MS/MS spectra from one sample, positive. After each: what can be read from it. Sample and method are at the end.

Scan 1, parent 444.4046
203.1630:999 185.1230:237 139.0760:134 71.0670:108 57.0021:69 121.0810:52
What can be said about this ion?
Best ion formula, uncertain: C26H54NO4+. Elutes at 1268 s.
Fragment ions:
- 203.1630 C11H23O3+
Structure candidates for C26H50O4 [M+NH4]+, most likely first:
- Dioctyl sebacate, CCCCCCCCOC(=O)CCCCCCCCC(=O)OCCCCCCCC 0.11
- bis(8-methylnonyl) hexanedioate, CC(C)CCCCCCCOC(=O)CCCCC(=O)OCCCCCCCC(C)C 0.04
- 8-octadecoxy-8-oxooctanoic acid, CCCCCCCCCCCCCCCCCCOC(=O)CCCCCCC(=O)O 0.03
- other 0.82

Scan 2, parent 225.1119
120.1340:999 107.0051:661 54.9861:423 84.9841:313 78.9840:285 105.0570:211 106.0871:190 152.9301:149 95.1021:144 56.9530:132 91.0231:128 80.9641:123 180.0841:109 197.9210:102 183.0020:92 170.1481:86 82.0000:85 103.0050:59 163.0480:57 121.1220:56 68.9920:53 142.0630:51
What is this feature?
The ion is C12H17O4+. A better scan would help confirm this. Some main peaks are unassigned, so the spectrum may be mixed. Elutes at 1268 s.

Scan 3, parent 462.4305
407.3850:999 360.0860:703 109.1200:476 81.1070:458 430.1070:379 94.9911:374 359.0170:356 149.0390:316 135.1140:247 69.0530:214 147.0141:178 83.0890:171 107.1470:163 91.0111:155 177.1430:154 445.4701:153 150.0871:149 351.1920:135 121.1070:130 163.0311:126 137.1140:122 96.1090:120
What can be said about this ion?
Best ion formula, uncertain: C30H56NO2+. Some main peaks are unassigned, so the spectrum may be mixed. Elutes at 1269 s.

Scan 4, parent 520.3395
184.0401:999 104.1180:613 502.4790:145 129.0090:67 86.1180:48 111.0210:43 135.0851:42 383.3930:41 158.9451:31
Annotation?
The ion is C26H51NO7P+. A better scan would help confirm this. Elutes at 1269 s.

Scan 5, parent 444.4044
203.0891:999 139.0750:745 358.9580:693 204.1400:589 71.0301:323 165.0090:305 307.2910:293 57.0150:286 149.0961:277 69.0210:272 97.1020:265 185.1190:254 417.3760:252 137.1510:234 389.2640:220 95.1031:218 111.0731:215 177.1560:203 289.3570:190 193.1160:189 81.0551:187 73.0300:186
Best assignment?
Best ion formula, uncertain: C26H54NO4+. Some main peaks are unassigned, so the spectrum may be mixed. Elutes at 1269 s.

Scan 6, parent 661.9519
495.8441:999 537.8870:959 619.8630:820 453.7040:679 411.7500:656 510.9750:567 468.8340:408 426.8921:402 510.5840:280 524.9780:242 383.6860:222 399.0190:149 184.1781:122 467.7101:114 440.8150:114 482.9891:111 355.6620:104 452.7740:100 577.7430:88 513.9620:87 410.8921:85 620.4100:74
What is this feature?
Reads as inorganic or metal-containing ion. Elutes at 1269 s.

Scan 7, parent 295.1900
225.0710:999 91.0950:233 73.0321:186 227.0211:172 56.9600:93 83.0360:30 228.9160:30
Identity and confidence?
Best ion formula, uncertain: C17H27O4+. This ion alone may not settle the call. Some main peaks are unassigned, so the spectrum may be mixed. Elutes at 1269 s.

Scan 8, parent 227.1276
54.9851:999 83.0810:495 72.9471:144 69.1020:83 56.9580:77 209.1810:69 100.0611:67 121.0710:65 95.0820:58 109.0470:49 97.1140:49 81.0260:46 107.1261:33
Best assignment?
The ion is C12H19O4+. A better scan would help confirm this. Some main peaks are unassigned, so the spectrum may be mixed. Elutes at 1271 s.

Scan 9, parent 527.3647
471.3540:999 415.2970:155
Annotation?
Best ion formula, uncertain: C33H52O3P+. A better scan would help confirm this. Some main peaks are unassigned, so the spectrum may be mixed. Elutes at 1271 s.

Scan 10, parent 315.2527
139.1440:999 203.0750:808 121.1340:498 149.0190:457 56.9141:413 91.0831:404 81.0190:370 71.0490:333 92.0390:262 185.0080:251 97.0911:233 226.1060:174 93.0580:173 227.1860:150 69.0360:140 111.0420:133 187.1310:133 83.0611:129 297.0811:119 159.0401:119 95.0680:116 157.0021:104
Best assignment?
Best ion formula, uncertain: C18H35O4+. A better scan would help confirm this. Some main peaks are unassigned, so the spectrum may be mixed. Elutes at 1271 s.

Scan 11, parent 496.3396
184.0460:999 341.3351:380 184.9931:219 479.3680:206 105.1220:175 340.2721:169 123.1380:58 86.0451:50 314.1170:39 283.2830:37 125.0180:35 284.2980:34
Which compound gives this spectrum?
The ion is C24H51NO7P+. A better scan would help confirm this. Elutes at 1271 s.

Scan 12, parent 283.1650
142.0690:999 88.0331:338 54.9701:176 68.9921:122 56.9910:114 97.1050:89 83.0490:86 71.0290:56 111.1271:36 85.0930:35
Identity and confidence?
Best ion formula, uncertain: C14H23N2O4+. A better scan would help confirm this. Some main peaks are unassigned, so the spectrum may be mixed. Elutes at 1271 s.

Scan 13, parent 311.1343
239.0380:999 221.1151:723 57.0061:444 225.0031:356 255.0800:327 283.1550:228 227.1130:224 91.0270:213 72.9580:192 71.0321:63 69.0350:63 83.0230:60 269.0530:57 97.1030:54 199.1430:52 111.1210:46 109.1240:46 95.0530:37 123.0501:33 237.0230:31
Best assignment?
Reads as siloxane background ion. A better scan would help confirm this. Elutes at 1271 s.

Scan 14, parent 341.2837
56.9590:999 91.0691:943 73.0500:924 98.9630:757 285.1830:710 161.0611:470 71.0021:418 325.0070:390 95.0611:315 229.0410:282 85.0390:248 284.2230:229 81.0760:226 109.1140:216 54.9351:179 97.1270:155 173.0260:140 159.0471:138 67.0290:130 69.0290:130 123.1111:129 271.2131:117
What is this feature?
Not annotated. Elutes at 1272 s.

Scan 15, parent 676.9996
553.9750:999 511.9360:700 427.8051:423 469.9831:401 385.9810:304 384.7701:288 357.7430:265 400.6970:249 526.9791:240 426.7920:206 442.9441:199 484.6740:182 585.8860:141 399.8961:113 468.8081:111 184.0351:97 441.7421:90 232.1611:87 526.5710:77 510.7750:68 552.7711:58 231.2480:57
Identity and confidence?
Reads as inorganic or metal-containing ion. Elutes at 1272 s.

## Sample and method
Organism: Homo sapiens
Acquired on: Orbitrap Eclipse
Preparation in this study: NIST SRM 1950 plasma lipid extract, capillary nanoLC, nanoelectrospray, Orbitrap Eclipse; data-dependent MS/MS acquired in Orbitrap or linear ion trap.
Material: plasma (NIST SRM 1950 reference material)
Method: MS/MS in quadrupole linear ion trap
Dataset: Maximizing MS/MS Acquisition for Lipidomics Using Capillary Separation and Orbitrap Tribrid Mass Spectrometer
